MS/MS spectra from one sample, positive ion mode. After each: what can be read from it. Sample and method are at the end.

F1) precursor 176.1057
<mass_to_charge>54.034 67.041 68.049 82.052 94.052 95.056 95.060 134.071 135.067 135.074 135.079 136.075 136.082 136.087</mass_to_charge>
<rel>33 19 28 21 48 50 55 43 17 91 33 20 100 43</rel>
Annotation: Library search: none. No confident formula. Small ions: 136.087 C7H10N3+, 134.071 C7H8N3+, 68.049 C4H6N+, 54.034 C3H4N+. Retention time: 11.8 min.

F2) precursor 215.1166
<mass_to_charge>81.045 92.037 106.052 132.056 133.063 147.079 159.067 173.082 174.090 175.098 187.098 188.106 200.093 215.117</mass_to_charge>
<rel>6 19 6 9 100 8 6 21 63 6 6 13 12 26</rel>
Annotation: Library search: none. No confident formula. Neutral losses: HCN to 188.106. Small ions: 173.082 C9H9N4+, 159.067 C8H7N4+, 81.045 C4H5N2+. Retention time: 12.3 min.

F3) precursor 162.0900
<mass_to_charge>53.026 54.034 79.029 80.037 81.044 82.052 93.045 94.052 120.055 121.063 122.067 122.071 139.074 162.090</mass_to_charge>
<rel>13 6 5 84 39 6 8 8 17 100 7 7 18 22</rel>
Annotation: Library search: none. No confident formula. Small ions: 122.071 C6H8N3+, 120.055 C6H6N3+, 93.045 C5H5N2+, 54.034 C3H4N+. Retention time: 12.2 min.

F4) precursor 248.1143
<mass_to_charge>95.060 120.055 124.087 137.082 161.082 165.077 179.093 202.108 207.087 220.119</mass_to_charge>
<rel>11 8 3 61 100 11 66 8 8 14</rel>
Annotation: Ion formula probably C11H14N5O2+. Confidence 0.61. Retention time: 11.8 min.
Fragment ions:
m/z 95.060 C5H7N2+
m/z 120.055 C6H6N3+
m/z 137.082 C6H9N4+
m/z 161.082 C8H9N4+
m/z 165.077 C7H9N4O+
m/z 179.093 C8H11N4O+
m/z 202.108 C10H12N5+
m/z 207.087 C9H11N4O2+
m/z 220.119 C10H14N5O+

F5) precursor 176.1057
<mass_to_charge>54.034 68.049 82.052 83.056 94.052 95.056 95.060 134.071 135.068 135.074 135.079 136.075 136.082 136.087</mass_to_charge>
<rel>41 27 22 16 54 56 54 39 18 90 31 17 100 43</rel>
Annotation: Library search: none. No confident formula. Small ions: 136.087 C7H10N3+, 134.071 C7H8N3+, 68.049 C4H6N+, 54.034 C3H4N+. Retention time: 12.4 min.

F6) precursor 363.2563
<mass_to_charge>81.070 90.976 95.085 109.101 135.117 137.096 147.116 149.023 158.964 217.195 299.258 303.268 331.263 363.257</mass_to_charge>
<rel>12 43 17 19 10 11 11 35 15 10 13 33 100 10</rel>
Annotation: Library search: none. No confident formula. Small ions: 147.116 C11H15+, 137.096 C9H13O+, 135.117 C10H15+, 109.101 C8H13+, 95.085 C7H11+, 81.070 C6H9+. Retention time: 11.7 min.

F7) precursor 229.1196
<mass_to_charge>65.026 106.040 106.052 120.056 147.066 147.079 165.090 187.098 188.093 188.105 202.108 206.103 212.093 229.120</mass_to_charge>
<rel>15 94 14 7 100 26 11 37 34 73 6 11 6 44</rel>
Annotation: Ion formula probably C11H13N6+. Confidence 0.57. Retention time: 12.1 min.
Fragment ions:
m/z 65.026 C4H3N+•
m/z 106.040 C5H4N3+
m/z 106.052 C6H6N2+•
m/z 120.056 C6H6N3+
m/z 147.066 C7H7N4+
m/z 147.079 C8H9N3+•
m/z 187.098 C10H11N4+
m/z 188.093 C9H10N5+
m/z 188.105 C10H12N4+•
m/z 202.108 C10H12N5+
m/z 212.093 C11H10N5+
m/z 229.120 C11H13N6+ (precursor)

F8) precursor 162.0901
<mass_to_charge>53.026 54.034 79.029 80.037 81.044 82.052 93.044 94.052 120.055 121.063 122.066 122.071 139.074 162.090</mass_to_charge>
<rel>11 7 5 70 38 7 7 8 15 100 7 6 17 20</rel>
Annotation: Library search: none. No confident formula. Small ions: 122.071 C6H8N3+, 120.055 C6H6N3+, 93.044 C5H5N2+, 54.034 C3H4N+. Retention time: 11.6 min.

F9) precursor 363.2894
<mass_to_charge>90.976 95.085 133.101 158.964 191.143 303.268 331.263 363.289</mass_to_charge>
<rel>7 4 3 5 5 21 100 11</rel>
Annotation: Ion C23H39O3+, likely [M+H]+ of C23H38O3; structure open. Confidence 0.89. Retention time: 11.5 min.
Fragment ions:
m/z 191.143 C13H19O+
m/z 303.268 C21H35O+
m/z 331.263 C22H35O2+
m/z 363.289 C23H39O3+ (precursor)

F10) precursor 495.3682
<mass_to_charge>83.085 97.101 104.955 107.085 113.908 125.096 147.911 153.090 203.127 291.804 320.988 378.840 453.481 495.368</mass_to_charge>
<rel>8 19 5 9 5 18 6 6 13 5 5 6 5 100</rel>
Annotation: Ion formula probably C29H51O6+. A better scan would help confirm this. Confidence 0.74. Retention time: 11.8 min.
Fragment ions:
m/z 83.085 C6H11+
m/z 97.101 C7H13+
m/z 107.085 C8H11+
m/z 125.096 C8H13O+
m/z 153.090 C9H13O2+
m/z 203.127 C10H19O4+
m/z 495.368 C29H51O6+ (precursor)

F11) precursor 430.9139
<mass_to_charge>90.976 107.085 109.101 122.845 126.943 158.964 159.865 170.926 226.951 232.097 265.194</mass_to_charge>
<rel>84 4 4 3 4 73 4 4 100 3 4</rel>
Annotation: Likely inorganic or metal-containing ion. Confidence 0.80. Retention time: 12.0 min.

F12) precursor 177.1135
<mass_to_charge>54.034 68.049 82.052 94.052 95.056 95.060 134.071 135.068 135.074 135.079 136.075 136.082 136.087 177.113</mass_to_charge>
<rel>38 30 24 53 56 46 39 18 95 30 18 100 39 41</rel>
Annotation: Ion formula probably C9H13N4+. Confidence 0.82. Retention time: 12.0 min.
Fragment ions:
m/z 54.034 C3H4N+
m/z 68.049 C4H6N+
m/z 94.052 C5H6N2+•
m/z 95.060 C5H7N2+
m/z 134.071 C7H8N3+
m/z 135.079 C7H9N3+•
m/z 136.087 C7H10N3+
m/z 177.113 C9H13N4+ (precursor)

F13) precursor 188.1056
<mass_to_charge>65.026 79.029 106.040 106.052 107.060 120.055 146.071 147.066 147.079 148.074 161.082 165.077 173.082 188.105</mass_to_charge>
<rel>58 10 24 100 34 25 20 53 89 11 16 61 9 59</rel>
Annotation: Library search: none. No confident formula. Small ions: 173.082 C9H9N4+, 161.082 C8H9N4+, 147.066 C7H7N4+, 146.071 C8H8N3+, 120.055 C6H6N3+. Retention time: 11.5 min.

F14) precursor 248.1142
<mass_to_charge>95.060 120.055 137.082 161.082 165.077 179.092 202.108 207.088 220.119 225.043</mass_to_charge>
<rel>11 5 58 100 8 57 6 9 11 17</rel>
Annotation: Ion formula probably C11H14N5O2+. Confidence 0.61. Retention time: 12.1 min.
Fragment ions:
m/z 95.060 C5H7N2+
m/z 120.055 C6H6N3+
m/z 137.082 C6H9N4+
m/z 161.082 C8H9N4+
m/z 165.077 C7H9N4O+
m/z 179.092 C8H11N4O+
m/z 202.108 C10H12N5+
m/z 207.088 C9H11N4O2+
m/z 220.119 C10H14N5O+

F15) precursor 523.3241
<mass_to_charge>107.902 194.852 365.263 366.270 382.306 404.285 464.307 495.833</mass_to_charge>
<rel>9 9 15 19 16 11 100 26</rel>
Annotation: Ion formula C27H48NaO8+; adduct and structure open. A better scan would help confirm this. Retention time: 11.6 min.

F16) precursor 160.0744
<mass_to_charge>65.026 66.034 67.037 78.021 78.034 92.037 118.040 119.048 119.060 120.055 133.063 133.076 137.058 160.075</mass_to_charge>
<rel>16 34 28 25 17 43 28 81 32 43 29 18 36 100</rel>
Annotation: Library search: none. No confident formula. Neutral losses: HCN to 133.063. Small ions: 120.055 C6H6N3+, 119.060 C7H7N2+, 118.040 C6H4N3+, 78.034 C5H4N+, 66.034 C4H4N+. Retention time: 12.3 min.

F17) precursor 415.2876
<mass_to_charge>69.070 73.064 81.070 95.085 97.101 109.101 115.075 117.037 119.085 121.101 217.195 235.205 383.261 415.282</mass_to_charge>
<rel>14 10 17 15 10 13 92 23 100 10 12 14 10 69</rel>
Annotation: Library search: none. Ranked ion formulas (unconfirmed): C23H43O4S+ (score 0.53, explains 100%). Assuming C23H43O4S+: assigned ions: 383.261 C22H39O3S+, 235.205 C16H27O+, 217.195 C16H25+, 121.101 C9H13+, 119.085 C9H11+, 117.037 C5H9OS+, 115.075 C6H11O2+, 109.101 C8H13+, 97.101 C7H13+, 95.085 C7H11+, 81.070 C6H9+, 73.064 C4H9O+, 69.070 C5H9+. Neutral losses: CH4O to 383.261. Retention time: 11.6 min.

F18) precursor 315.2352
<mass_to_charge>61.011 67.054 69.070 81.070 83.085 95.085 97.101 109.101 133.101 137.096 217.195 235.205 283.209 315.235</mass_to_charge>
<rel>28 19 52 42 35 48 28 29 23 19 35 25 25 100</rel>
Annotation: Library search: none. Ranked ion formulas (unconfirmed): C18H35O2S+ (score 0.87, explains 100%). Assuming C18H35O2S+: fragments: 283.209 C17H31OS+, 235.205 C16H27O+, 217.195 C16H25+, 137.096 C9H13O+, 133.101 C10H13+, 109.101 C8H13+, 97.101 C7H13+, 95.085 C7H11+, 83.085 C6H11+, 81.070 C6H9+, 69.070 C5H9+, 67.054 C5H7+, 61.011 C2H5S+. Neutral losses: CH4O to 283.209. Retention time: 11.6 min.

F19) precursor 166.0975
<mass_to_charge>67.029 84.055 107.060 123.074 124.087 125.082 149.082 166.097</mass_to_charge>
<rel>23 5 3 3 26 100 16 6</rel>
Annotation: Ion formula probably C8H12N3O+. The call may need more than this one scan. Some main peaks are unassigned, so the spectrum may be mixed. Retention time: 11.9 min.

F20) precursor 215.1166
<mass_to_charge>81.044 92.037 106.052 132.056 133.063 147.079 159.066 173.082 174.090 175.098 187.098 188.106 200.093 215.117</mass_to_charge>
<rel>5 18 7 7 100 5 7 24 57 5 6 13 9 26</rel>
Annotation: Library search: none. No confident formula. Neutral losses: HCN to 188.106. Small ions: 173.082 C9H9N4+, 159.066 C8H7N4+, 81.044 C4H5N2+. Retention time: 11.7 min.

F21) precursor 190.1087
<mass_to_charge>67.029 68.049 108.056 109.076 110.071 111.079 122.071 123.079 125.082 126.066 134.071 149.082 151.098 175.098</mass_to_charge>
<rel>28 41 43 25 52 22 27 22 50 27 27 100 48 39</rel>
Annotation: Ion formula C9H12N5+; adduct and structure open. A better scan would help confirm this. Confidence 0.97. Retention time: 11.9 min.
Fragment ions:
m/z 67.029 C3H3N2+
m/z 68.049 C4H6N+
m/z 108.056 C5H6N3+
m/z 109.076 C6H9N2+
m/z 110.071 C5H8N3+
m/z 122.071 C6H8N3+
m/z 123.079 C6H9N3+•
m/z 125.082 C5H9N4+
m/z 134.071 C7H8N3+
m/z 149.082 C7H9N4+
m/z 151.098 C7H11N4+

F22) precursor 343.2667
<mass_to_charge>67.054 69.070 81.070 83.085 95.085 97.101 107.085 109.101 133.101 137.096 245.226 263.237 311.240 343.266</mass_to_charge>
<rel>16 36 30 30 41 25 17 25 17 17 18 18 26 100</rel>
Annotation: Ion formula probably C20H39O2S+. Confidence 0.56. Retention time: 11.5 min.
Fragment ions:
m/z 67.054 C5H7+
m/z 69.070 C5H9+
m/z 81.070 C6H9+
m/z 83.085 C6H11+
m/z 95.085 C7H11+
m/z 97.101 C7H13+
m/z 107.085 C8H11+
m/z 109.101 C8H13+
m/z 133.101 C10H13+
m/z 137.096 C9H13O+
m/z 245.226 C18H29+
m/z 263.237 C18H31O+
m/z 311.240 C19H35OS+
m/z 343.266 C20H39O2S+ (precursor)

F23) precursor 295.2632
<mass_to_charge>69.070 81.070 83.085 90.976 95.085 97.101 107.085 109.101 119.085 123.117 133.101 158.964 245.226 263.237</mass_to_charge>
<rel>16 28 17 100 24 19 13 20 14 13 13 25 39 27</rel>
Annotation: Ion formula C19H35O2+; adduct and structure open. Class: Fatty Acyls. Confidence 1.00. Retention time: 12.2 min.
Fragment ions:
m/z 69.070 C5H9+
m/z 81.070 C6H9+
m/z 83.085 C6H11+
m/z 95.085 C7H11+
m/z 97.101 C7H13+
m/z 107.085 C8H11+
m/z 109.101 C8H13+
m/z 119.085 C9H11+
m/z 123.117 C9H15+
m/z 133.101 C10H13+
m/z 245.226 C18H29+
m/z 263.237 C18H31O+

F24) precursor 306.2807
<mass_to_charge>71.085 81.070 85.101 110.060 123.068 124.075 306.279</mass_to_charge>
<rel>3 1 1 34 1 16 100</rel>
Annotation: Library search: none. No confident formula. Small ions: 124.075 C7H10NO+, 110.060 C6H8NO+, 71.085 C5H11+. Retention time: 11.7 min.

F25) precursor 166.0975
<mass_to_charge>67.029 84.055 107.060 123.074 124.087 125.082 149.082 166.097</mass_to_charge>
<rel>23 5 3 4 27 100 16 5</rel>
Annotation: Ion formula probably C8H12N3O+. The call may need more than this one scan. Some main peaks are unassigned, so the spectrum may be mixed. Retention time: 12.4 min.

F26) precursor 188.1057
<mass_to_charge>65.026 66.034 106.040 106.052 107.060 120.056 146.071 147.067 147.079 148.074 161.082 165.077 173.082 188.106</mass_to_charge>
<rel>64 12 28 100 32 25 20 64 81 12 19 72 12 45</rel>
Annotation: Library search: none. No confident formula. Small ions: 173.082 C9H9N4+, 161.082 C8H9N4+, 147.067 C7H7N4+, 146.071 C8H8N3+, 120.056 C6H6N3+, 66.034 C4H4N+. Retention time: 12.0 min.

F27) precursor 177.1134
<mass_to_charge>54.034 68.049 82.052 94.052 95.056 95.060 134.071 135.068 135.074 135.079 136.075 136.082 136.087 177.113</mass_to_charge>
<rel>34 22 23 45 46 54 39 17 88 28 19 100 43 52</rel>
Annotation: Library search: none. No confident formula. Small ions: 136.087 C7H10N3+, 134.071 C7H8N3+, 95.060 C5H7N2+, 68.049 C4H6N+, 54.034 C3H4N+. Retention time: 11.4 min.

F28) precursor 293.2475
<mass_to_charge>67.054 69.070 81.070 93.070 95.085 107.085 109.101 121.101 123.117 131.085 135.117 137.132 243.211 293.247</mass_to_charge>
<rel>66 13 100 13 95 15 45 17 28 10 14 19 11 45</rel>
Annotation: A weak lead: FA 18:3 methyl ester, C19H32O2, [M+H]+. Confidence 0.84. Retention time: 11.4 min.
Fragment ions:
m/z 67.054 C5H7+
m/z 69.070 C5H9+
m/z 81.070 C6H9+
m/z 93.070 C7H9+
m/z 95.085 C7H11+
m/z 107.085 C8H11+
m/z 109.101 C8H13+
m/z 121.101 C9H13+
m/z 123.117 C9H15+
m/z 131.085 C10H11+
m/z 135.117 C10H15+
m/z 137.132 C10H17+
m/z 243.211 C18H27+
m/z 293.247 C19H33O2+ (precursor)

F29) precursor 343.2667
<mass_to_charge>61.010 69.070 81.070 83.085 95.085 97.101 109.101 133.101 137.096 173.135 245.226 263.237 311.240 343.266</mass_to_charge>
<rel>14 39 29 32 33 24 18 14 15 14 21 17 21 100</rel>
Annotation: Ion formula probably C20H39O2S+. Confidence 0.56. Retention time: 12.4 min.
Fragment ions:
m/z 61.010 C2H5S+
m/z 69.070 C5H9+
m/z 81.070 C6H9+
m/z 83.085 C6H11+
m/z 95.085 C7H11+
m/z 97.101 C7H13+
m/z 109.101 C8H13+
m/z 133.101 C10H13+
m/z 137.096 C9H13O+
m/z 173.135 C10H21S+
m/z 245.226 C18H29+
m/z 263.237 C18H31O+
m/z 311.240 C19H35OS+
m/z 343.266 C20H39O2S+ (precursor)

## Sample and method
MS platform: Orbitrap Fusion Lumos
Study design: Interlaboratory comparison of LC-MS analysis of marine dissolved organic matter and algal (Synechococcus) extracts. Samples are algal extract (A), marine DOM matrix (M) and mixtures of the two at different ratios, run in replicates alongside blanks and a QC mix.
Sample: material: algal extract mixed with marine dissolved organic matter; method: positive mode, MS2, Orbitrap Fusion Lumos
Data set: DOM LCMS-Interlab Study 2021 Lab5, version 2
